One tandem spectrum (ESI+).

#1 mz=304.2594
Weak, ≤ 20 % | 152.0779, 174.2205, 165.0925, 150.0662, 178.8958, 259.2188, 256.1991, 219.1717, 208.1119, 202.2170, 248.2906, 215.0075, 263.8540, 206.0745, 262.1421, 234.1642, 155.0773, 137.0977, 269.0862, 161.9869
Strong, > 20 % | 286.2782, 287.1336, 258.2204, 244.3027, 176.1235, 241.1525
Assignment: Composition C18H35NNaO+; not identified further. This ion alone may not settle the call. Observed at 1748 s.

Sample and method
Source: Mus musculus
Instrument: LTQ Orbitrap Velos
Study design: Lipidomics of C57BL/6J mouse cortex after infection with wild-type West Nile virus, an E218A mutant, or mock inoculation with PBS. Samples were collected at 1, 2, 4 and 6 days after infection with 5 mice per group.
Run details: time: 4 days; treatment: mock (PBS); strain: C57BL/6J; extract: MPLEx chloroform/methanol, lipid phase; method: LC-MS/MS lipidomics, positive mode, C18 150 mm; material: brain cortex
Project: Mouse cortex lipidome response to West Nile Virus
Keywords: omics, lipidomics, WNV
MassIVE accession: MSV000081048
